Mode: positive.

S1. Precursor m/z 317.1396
105.0684, 5
107.0488, 13 C7H7O+
115.0550, 5 C9H7+
133.0650, 58 C9H9O+
145.0642, 22 C10H9O+
149.0582, 6
159.0862, 7
161.0600, 17 C10H9O2+
179.0714, 22
187.0723, 12
202.0821, 8
205.0842, 13
205.1205, 5
239.1104, 15
255.1084, 5
257.1294, 6
263.1038, 11
281.1174, 100 C18H17O3+
282.1251, 23 C18H18O3+•
299.1278, 7 C18H19O4+
300.1336, 7
315.1862, 10
Call: Best ion formula, uncertain: C18H21O5+. A better scan would help confirm this. Estimated probability 0.88. Eluted at 196 s.

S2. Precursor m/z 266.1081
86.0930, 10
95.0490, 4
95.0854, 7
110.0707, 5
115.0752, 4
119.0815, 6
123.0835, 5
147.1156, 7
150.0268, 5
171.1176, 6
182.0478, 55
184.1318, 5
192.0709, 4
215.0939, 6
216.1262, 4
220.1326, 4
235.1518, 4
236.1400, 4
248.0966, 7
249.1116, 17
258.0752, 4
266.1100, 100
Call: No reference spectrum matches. No confident formula. Mass differences fit H2O to 248.0966. Fragments with one fitting formula: 110.0707 C5H8N3+. Eluted at 180 s.

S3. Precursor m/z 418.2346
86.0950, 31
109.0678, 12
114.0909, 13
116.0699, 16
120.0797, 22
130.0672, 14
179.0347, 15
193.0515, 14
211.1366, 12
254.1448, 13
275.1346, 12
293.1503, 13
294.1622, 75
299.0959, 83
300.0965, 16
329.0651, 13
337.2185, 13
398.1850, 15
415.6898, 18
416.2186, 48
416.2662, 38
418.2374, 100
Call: Best ion formula, uncertain: C23H28N7O+. A better scan would help confirm this. Eluted at 189 s.

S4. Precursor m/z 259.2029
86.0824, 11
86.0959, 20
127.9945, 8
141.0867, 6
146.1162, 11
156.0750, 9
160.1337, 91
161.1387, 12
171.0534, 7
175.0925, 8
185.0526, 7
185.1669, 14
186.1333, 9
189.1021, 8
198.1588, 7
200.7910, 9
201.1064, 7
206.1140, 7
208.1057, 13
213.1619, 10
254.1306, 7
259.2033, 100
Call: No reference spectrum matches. No confident formula. Fragments with one fitting formula: 160.1337 C8H18NO2+, 86.0959 C5H12N+. Often a marker: 86.0959 (leucine or isoleucine immonium); isomers are possible. Eluted at 193 s.

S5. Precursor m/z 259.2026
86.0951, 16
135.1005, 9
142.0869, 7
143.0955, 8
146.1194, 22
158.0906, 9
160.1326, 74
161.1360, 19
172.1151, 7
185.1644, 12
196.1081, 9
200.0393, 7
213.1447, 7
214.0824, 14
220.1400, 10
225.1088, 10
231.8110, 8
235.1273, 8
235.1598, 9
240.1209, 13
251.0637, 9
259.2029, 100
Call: Best ion formula, uncertain: C13H27N2O3+. Eluted at 191 s.

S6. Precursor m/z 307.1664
84.0800, 13 C5H10N+
99.0785, 10
117.0712, 11
122.0256, 11
126.0922, 23 C7H12NO+
136.0750, 38 C8H10NO+
138.0913, 33 C8H12NO+
157.1089, 12
164.0713, 100 C9H10NO2+
165.0733, 11
174.0568, 14
182.0802, 43 C9H12NO3+
193.1196, 11
235.1544, 10
287.1559, 16
289.1555, 14 C16H21N2O3+
290.1484, 14
291.1685, 12
291.1973, 19
297.1288, 13
305.1838, 17
307.1660, 25 C16H23N2O4+ precursor
Call: Best ion formula, uncertain: C16H23N2O4+. Estimated probability 0.80. Eluted at 189 s.

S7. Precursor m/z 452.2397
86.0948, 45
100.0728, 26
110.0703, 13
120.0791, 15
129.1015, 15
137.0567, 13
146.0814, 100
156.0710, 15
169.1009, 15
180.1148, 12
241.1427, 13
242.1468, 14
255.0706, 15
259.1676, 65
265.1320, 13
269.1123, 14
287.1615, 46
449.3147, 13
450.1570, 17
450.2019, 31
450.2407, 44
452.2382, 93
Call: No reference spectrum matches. No confident formula. Fragments with one fitting formula: 169.1009 C13H13+, 146.0814 C6H12NO3+, 110.0703 C5H8N3+. Eluted at 181 s.

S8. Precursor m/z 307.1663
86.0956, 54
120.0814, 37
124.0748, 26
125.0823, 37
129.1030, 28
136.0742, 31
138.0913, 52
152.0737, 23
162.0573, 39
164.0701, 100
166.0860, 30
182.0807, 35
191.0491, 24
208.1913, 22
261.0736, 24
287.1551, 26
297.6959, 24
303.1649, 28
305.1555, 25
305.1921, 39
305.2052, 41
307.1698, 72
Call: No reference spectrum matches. Ranked ion formulas (unconfirmed): C16H23N2O4+ (45% of fragment height). Fragments with one fitting formula: 138.0913 C8H12NO+, 129.1030 C6H13N2O+, 120.0814 C8H10N+, 86.0956 C5H12N+. Often a marker: 120.0814 (phenylalanine immonium), 86.0956 (leucine or isoleucine immonium); isomers are possible. Eluted at 190 s.

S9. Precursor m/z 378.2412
86.0957, 63 C5H12N+
120.0812, 51 C8H10N+
166.0826, 11 C4H12N3O4+
185.1663, 37
187.1422, 12
213.1587, 100 C11H21N2O2+
214.1535, 12
215.1404, 27 C13H17N3+•
217.1353, 13
221.1327, 15 C17H17+
221.1573, 14
233.1643, 14 C14H21N2O+
245.1310, 13 C19H17+
249.0856, 15 C12H13N2O4+
249.1243, 32 C13H17N2O3+
261.1607, 12 C15H21N2O2+
309.2091, 13
341.1127, 15
367.7054, 13
376.1820, 31
376.2235, 61
378.2384, 56 C20H32N3O4+ precursor
Call: Best ion formula, uncertain: C20H32N3O4+. A better scan would help confirm this. Estimated probability 0.80. Eluted at 186 s.

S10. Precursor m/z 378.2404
86.0955, 16 C5H12N+
87.0969, 3
116.0707, 4 C5H10NO2+
120.0788, 9
132.1001, 3
135.1122, 3
165.0558, 3
166.0856, 5 C9H12NO2+
177.0913, 3
185.1655, 27 C10H21N2O+
191.0700, 3
213.1605, 100 C11H21N2O2+
214.1639, 9
217.1318, 3
265.1565, 10 C17H19N3+•
305.2533, 3
309.2094, 3
334.1772, 3
376.1275, 3
376.1859, 12
376.2231, 8
378.2374, 23 C20H32N3O4+ precursor
Call: Tentatively Val-Leu-Phe, CC(C)CC(NC(=O)C(N)C(C)C)C(=O)NC(Cc1ccccc1)C(=O)O or a related isomer (C20H31N3O4, [M+H]+). Estimated probability 0.50. Eluted at 185 s.
Candidates for C20H31N3O4 [M+H]+, with the chance of each: Leu-Val-Phe, CC(C)CC(N)C(=O)NC(C(=O)NC(Cc1ccccc1)C(=O)O)C(C)C (15%) | Ile-Val-Phe, CCC(C)C(N)C(=O)NC(C(=O)NC(Cc1ccccc1)C(=O)O)C(C)C (8%) | Val-Ile-Phe, CCC(C)C(NC(=O)C(N)C(C)C)C(=O)NC(Cc1ccccc1)C(=O)O (5%) | Val-Leu-Phe, CC(C)CC(NC(=O)C(N)C(C)C)C(=O)NC(Cc1ccccc1)C(=O)O (4%) | none of these (68%)

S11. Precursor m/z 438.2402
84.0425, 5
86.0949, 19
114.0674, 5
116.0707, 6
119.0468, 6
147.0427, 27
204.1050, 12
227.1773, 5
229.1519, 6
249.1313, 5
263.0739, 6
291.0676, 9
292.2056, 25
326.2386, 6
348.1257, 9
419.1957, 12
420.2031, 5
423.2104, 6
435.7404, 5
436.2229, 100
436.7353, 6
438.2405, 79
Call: Best ion formula, uncertain: C25H32N3O4+. Eluted at 182 s.

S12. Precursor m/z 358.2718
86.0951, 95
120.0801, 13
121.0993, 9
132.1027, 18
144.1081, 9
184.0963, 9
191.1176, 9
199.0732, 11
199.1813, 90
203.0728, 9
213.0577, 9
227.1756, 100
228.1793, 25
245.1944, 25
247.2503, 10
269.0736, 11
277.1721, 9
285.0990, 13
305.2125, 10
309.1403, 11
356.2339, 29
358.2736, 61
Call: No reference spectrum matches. No confident formula. Fragments with one fitting formula: 132.1027 C6H14NO2+, 120.0801 C8H10N+. Eluted at 193 s.

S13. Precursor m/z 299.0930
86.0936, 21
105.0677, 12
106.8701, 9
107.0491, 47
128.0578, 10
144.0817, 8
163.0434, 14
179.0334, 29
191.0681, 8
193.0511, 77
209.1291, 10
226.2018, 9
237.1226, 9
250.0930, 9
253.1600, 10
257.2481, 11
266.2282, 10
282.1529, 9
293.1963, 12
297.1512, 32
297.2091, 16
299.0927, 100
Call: Ion formula C17H15O5+; adduct and structure open. A better scan would help confirm this. Eluted at 194 s.

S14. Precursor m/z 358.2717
84.0811, 5 C5H10N+
86.0955, 65 C5H12N+
132.1036, 10
179.0331, 6 C9H7O4+
186.0799, 6
188.1066, 5 C12H14NO+
199.1810, 74 C11H23N2O+
227.1745, 100 C12H23N2O2+
228.1394, 7
228.1774, 24
245.1870, 8 C12H25N2O3+
246.1861, 5 C16H24NO+
297.0790, 16
338.8556, 5
341.1016, 7
342.1102, 7
347.7114, 7
356.1533, 16
356.1879, 15
356.2194, 13
356.7199, 6
358.2711, 43 C18H36N3O4+ precursor
Call: Ion formula C18H36N3O4+; adduct and structure open. A better scan would help confirm this. Estimated probability 0.94. Eluted at 186 s.
Candidates for C18H35N3O4 [M+H]+, with the chance of each: Leu-leu-leu, CC(C)CC(N)C(=O)NC(CC(C)C)C(=O)NC(CC(C)C)C(=O)O (15%) | Ile-Ile-Ile, CCC(C)C(N)C(=O)NC(C(=O)NC(C(=O)O)C(C)CC)C(C)CC (9%) | Leu-Ile-Ile, CCC(C)C(NC(=O)C(NC(=O)C(N)CC(C)C)C(C)CC)C(=O)O (5%) | Leu-Leu-Ile, CCC(C)C(NC(=O)C(CC(C)C)NC(=O)C(N)CC(C)C)C(=O)O (5%) | Leu-Ile-Leu, CCC(C)C(NC(=O)C(N)CC(C)C)C(=O)NC(CC(C)C)C(=O)O (4%) | none of these (62%)

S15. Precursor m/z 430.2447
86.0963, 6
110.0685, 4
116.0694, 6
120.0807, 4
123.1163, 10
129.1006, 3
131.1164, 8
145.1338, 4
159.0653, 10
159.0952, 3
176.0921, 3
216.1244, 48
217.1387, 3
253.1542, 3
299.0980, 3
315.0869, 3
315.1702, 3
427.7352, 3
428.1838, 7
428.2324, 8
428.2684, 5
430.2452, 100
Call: Ion formula C21H36NO8+; adduct and structure open. A better scan would help confirm this. Eluted at 188 s.

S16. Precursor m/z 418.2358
86.0942, 7
120.0791, 4
129.1024, 5 C6H13N2O+
130.0627, 4
147.0935, 4
163.0385, 4
166.0695, 4
169.0841, 6
193.0993, 8
205.0960, 4
230.0992, 4
249.1591, 4
255.1347, 4 C13H15N6+
293.1501, 26 C16H17N6+
294.1596, 63 C18H20N3O+
295.1634, 7
365.1764, 4
401.2175, 4
416.1490, 4
416.2181, 14
416.2693, 7
418.2328, 100 C23H28N7O+ precursor
Call: C23H28N7O+; most likely C23H27N7O as [M+H]+. No structure assigned. Estimated probability 0.81. Eluted at 188 s.
Candidates for C23H27N7O [M+H]+, with the chance of each: O=C1NCC2(CCCC2)n2c1cc1cnc(Nc3ccc(N4CCCCC4)cn3)nc12 (21%) | none of these (79%)

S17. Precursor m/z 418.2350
86.0961, 5 C5H12N+
107.0486, 3 C7H7O+
116.0692, 4
136.0779, 3
166.0911, 4
167.0722, 4
193.0506, 4
193.0994, 6
198.0976, 3
201.1253, 5
233.1298, 4
246.1605, 3 C14H20N3O+
293.1524, 15
294.1580, 63 C16H18N6+•
295.1620, 9
299.0922, 4
300.1675, 3
301.1194, 3 C17H13N6+
359.1209, 4
416.2208, 14
416.2583, 7
418.2355, 100 C23H28N7O+ precursor
Call: C23H28N7O+; most likely C23H27N7O as [M+H]+. No structure assigned. A better scan would help confirm this. Estimated probability 0.75. Eluted at 187 s.
Candidates for C23H27N7O [M+H]+, with the chance of each: O=C1NCC2(CCCC2)n2c1cc1cnc(Nc3ccc(N4CCCCC4)cn3)nc12 (15%) | none of these (85%)

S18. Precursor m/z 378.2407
86.0938, 20
116.0708, 4 C5H10NO2+
120.0808, 14 C8H10N+
166.0863, 8 C9H12NO2+
175.0773, 5
185.1670, 28
186.1699, 6
213.1609, 100 C11H21N2O2+
214.0958, 4
214.1632, 13
217.1382, 5
221.1220, 4
245.1333, 7 C19H17+
249.1208, 5
265.1587, 17 C19H21O+
299.1233, 5
360.1452, 6
361.1484, 5
376.1806, 11
376.2260, 12
376.7063, 4
378.2421, 24 C20H32N3O4+ precursor
Call: Best ion formula, uncertain: C20H32N3O4+. A better scan would help confirm this. Estimated probability 0.79. Eluted at 184 s.
Candidates for C20H31N3O4 [M+H]+, with the chance of each: Ile-Val-Phe, CCC(C)C(N)C(=O)NC(C(=O)NC(Cc1ccccc1)C(=O)O)C(C)C (4%) | Val-Ile-Phe, CCC(C)C(NC(=O)C(N)C(C)C)C(=O)NC(Cc1ccccc1)C(=O)O (4%) | Leu-Val-Phe, CC(C)CC(N)C(=O)NC(C(=O)NC(Cc1ccccc1)C(=O)O)C(C)C (4%) | none of these (88%)

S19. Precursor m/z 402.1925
84.0800, 5 C5H10N+
86.0958, 17 C5H12N+
110.0702, 5
116.0684, 5
120.0821, 5
130.0863, 5 C6H12NO2+
146.0606, 6 C9H8NO+
165.0559, 45
166.0557, 9
179.0719, 10
205.0990, 6
285.0790, 9
285.1125, 100 C17H17O4+
286.1180, 17
293.1756, 5 C17H25O4+
299.0900, 34 C17H15O5+
355.0885, 6
383.2115, 6
400.1530, 12
400.1941, 13
400.2498, 11
402.1882, 9 C22H28NO6+ precursor
Call: Best ion formula, uncertain: C22H28NO6+. Estimated probability 0.59. Eluted at 184 s.

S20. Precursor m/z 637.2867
136.0768, 17
164.0706, 39 C9H10NO2+
166.0876, 64
207.0640, 22
297.1256, 15
311.1395, 84 C18H19N2O3+
312.1451, 22
313.1566, 36 C21H19N3+•
337.1226, 30
338.1249, 34 C16H20NO7+
339.1363, 37
340.1330, 26
452.2146, 73 C22H32N2O8+•
478.1997, 21
479.2017, 16 C23H31N2O9+
593.2946, 31 C32H41N4O7+
619.2778, 41 C33H39N4O8+
620.2797, 15
634.2759, 18
635.1923, 16
635.3376, 23
637.2860, 100 C33H41N4O9+ precursor
Call: C33H41N4O9+; most likely C33H40N4O9 as [M+H]+. No structure assigned. Estimated probability 0.87. Eluted at 191 s.
Candidates for C33H40N4O9 [M+H]+, with the chance of each: CC1=C(CCC(=O)O)C(=Cc2[nH]c(CC3NC(=O)C(C(O)CO)=C3C)c(C)c2CCC(=O)O)N=C1C=C1NC(=O)C(C)=C1CCO (in silico) (6%) | Cc1c(C=O)[nH]c(Cc2[nH]c3c(c2C)C(=O)C(C(=O)O)C3c2[nH]c(CC3NC(=O)C(CO)C3C)c(C)c2CCC(=O)O)c1CCO (in silico) (4%) | none of these (90%)

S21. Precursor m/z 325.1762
86.0943, 18
107.0446, 10 C2H7N2O3+
114.0662, 9
116.0709, 14 C5H10NO2+
119.0869, 10
122.0589, 8
129.1025, 9 C6H13N2O+
136.0752, 22 C8H10NO+
141.0876, 9
144.1010, 11 C7H14NO2+
164.0702, 100 C9H10NO2+
165.0727, 17
182.0811, 71 C9H12NO3+
183.0862, 11
260.0917, 9
278.1471, 10
294.6865, 12
303.1947, 9
306.1334, 9
323.1458, 11
323.1831, 14
325.1794, 10 C16H25N2O5+ precursor
Call: Best ion formula, uncertain: C16H25N2O5+. A better scan would help confirm this. Estimated probability 0.66. Eluted at 190 s.

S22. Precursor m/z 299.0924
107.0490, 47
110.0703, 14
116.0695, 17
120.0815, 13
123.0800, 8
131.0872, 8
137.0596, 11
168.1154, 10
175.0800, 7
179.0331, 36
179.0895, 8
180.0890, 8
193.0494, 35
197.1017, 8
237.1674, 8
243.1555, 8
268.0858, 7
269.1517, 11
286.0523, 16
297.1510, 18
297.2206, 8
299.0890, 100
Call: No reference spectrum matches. No confident formula. Fragments with one fitting formula: 120.0815 C8H10N+, 110.0703 C5H8N3+. Often a marker: 120.0815 (phenylalanine immonium), 110.0703 (histidine immonium); isomers are possible. Eluted at 193 s.

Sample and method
Species: Mus musculus
Mass spectrometer: maXis
Study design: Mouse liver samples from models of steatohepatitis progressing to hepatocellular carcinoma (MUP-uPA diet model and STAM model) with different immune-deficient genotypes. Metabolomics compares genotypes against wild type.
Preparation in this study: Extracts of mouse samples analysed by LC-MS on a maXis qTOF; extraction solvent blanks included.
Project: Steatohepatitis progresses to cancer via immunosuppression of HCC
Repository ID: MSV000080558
